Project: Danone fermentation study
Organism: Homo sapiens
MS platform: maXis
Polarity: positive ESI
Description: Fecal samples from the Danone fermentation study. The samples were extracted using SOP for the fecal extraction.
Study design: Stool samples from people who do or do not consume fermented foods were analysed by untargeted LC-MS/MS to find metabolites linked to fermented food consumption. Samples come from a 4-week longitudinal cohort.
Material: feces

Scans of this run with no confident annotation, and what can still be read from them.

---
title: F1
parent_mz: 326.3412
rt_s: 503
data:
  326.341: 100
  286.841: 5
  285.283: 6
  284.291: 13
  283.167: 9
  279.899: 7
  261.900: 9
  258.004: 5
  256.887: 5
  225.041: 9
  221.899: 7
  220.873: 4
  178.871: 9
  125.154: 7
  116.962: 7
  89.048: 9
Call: Tentative composition C21H44NO+. A better scan would help confirm this.

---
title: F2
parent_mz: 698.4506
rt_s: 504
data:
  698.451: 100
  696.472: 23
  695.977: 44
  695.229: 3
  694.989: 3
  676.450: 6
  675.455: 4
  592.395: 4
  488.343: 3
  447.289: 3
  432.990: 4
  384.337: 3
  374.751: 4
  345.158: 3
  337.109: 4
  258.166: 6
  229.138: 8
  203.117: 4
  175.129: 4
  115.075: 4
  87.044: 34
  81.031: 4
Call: Low-mass fragments fit 87.044 C4H7O2+. No confident formula. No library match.

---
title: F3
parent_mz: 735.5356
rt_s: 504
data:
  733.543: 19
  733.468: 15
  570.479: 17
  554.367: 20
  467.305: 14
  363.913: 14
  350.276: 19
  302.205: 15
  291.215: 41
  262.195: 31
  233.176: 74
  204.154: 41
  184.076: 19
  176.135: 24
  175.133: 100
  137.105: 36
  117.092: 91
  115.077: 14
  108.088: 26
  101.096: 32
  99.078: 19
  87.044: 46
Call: Low-mass fragments fit 117.092 C6H13O2+, 101.096 C6H13O+, 87.044 C4H7O2+. No confident formula. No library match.

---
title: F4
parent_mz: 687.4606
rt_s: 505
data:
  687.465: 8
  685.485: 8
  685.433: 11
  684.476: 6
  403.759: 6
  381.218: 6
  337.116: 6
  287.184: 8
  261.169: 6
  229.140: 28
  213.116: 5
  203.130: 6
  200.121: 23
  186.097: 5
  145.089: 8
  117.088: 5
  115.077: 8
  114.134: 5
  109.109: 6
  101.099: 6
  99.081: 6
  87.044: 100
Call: Low-mass fragments fit 99.081 C6H11O+, 87.044 C4H7O2+. No confident formula. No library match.

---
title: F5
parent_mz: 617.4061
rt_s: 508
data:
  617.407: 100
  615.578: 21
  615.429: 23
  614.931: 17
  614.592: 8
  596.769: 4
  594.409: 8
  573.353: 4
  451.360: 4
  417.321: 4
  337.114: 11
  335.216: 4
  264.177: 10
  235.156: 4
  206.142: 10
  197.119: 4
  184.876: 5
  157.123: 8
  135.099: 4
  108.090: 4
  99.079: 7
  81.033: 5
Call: Tentative composition C36H57O8+. A better scan would help confirm this.

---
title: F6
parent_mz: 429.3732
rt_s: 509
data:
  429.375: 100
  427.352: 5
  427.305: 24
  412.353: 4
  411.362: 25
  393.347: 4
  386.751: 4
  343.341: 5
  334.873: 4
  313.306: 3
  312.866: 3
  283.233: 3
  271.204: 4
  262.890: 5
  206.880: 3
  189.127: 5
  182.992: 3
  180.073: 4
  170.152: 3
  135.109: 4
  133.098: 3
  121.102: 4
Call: Ion formula C29H49O2+; adduct and structure open.

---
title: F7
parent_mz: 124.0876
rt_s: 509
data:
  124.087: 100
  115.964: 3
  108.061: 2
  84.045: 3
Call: Tentative composition C6H10N3+. A better scan would help confirm this.

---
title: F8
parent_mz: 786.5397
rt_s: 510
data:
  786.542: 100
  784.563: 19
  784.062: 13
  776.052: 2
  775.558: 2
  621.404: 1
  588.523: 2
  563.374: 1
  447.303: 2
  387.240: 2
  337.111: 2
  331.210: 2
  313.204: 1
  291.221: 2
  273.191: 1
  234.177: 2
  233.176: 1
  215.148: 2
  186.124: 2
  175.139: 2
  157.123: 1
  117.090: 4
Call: Tentative composition C46H77NO7P+. A better scan would help confirm this.

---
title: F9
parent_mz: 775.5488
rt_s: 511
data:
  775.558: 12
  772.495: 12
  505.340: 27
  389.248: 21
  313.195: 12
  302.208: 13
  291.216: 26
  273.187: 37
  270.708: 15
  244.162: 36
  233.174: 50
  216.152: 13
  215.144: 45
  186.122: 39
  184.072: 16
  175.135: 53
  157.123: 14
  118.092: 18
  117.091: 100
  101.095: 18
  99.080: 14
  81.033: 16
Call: Low-mass fragments fit 157.123 C9H17O2+, 117.091 C6H13O2+. No confident formula. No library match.

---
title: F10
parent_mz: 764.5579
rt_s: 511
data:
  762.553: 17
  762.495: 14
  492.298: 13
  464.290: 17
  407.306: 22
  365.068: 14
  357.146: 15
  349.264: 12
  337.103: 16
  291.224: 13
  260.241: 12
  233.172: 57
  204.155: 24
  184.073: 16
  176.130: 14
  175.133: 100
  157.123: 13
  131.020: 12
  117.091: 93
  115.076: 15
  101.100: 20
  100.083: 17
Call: Tentative composition C44H79NO7P+.
Fragment ions: m/z 464.290 C26H43NO4P+ | m/z 184.073 C5H15NO4P+ | m/z 175.133 C9H19O3+ | m/z 157.123 C9H17O2+ | m/z 117.091 C6H13O2+ | m/z 115.076 C6H11O2+

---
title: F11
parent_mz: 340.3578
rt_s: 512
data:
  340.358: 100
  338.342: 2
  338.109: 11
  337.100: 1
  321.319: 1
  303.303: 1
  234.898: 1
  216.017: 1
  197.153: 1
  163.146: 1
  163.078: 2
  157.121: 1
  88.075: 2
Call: Tentative composition C22H46NO+.

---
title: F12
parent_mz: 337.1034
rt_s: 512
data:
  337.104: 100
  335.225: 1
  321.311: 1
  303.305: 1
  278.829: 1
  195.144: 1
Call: Tentative composition C18H18NaO5+. A better scan would help confirm this.

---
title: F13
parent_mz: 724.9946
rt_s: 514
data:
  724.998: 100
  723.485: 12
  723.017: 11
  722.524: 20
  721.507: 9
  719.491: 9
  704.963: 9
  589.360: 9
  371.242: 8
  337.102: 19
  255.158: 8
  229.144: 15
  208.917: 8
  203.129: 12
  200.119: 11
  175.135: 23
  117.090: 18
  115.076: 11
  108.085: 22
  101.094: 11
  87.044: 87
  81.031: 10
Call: Low-mass fragments fit 87.044 C4H7O2+. No confident formula. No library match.

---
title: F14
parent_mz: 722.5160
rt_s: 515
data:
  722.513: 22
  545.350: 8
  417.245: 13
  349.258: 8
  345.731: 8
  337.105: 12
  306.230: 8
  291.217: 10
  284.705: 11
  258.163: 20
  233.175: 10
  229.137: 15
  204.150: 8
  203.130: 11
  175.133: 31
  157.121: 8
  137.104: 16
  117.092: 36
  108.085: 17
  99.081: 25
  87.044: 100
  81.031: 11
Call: Low-mass fragments fit 99.081 C6H11O+, 87.044 C4H7O2+. No confident formula. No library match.

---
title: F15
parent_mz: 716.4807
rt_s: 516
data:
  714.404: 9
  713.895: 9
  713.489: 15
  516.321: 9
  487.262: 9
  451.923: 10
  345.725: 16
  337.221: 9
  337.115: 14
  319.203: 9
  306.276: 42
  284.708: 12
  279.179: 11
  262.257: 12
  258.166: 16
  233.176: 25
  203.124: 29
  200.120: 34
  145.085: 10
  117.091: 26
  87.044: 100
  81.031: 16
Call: Low-mass fragments fit 117.091 C6H13O2+, 87.044 C4H7O2+. No confident formula. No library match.

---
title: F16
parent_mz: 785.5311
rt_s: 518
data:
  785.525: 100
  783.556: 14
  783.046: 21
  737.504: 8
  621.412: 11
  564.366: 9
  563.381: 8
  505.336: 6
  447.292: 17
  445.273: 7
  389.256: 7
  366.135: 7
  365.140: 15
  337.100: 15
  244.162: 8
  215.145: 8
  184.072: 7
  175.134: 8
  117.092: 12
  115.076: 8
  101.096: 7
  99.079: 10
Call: Low-mass fragments fit 115.076 C6H11O2+. No confident formula. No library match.

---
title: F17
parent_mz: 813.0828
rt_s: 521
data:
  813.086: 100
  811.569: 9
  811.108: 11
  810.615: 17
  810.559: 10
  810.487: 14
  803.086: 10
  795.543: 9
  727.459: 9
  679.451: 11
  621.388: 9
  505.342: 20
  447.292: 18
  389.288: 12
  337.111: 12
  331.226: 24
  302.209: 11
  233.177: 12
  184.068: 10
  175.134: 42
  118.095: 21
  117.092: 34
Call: Low-mass fragments fit 117.092 C6H13O2+. No confident formula. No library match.

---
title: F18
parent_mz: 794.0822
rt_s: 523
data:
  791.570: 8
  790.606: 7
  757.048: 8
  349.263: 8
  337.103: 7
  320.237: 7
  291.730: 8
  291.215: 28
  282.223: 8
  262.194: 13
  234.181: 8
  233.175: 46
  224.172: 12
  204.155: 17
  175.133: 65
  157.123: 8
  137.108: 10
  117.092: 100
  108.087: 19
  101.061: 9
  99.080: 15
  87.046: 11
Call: Low-mass fragments fit 157.123 C9H17O2+, 117.092 C6H13O2+. No confident formula. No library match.

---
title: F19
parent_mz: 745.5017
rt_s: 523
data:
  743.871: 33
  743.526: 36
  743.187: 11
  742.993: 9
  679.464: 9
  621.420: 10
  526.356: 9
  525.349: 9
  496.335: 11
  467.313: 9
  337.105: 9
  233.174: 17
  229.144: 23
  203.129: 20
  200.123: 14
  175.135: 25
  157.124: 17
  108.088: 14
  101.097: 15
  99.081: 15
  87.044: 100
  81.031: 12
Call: Low-mass fragments fit 101.097 C6H13O+, 99.081 C6H11O+, 87.044 C4H7O2+. No confident formula. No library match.

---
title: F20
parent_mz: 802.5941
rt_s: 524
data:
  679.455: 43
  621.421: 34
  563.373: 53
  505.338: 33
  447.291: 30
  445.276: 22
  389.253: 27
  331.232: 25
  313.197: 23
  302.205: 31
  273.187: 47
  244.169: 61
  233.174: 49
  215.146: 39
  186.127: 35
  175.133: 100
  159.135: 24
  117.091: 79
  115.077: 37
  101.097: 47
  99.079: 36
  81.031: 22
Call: Low-mass fragments fit 117.091 C6H13O2+. No confident formula. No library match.

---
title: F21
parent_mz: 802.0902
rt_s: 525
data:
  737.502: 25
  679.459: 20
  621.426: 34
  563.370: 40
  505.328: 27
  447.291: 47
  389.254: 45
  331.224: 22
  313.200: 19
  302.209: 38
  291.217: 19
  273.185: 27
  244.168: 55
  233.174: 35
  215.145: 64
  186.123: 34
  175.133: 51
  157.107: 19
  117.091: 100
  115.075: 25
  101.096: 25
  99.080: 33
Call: Low-mass fragments fit 157.107 C6H13N4O+, 101.096 C6H13O+. No confident formula. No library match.

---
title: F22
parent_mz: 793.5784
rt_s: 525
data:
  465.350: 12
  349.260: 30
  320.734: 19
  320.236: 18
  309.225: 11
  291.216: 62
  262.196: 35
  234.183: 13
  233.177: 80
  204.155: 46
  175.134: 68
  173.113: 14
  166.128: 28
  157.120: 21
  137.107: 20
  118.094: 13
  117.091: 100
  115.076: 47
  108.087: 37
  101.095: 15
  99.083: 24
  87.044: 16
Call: Low-mass fragments fit 137.107 C8H13N2+, 115.076 C6H11O2+, 87.044 C4H7O2+. No confident formula. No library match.
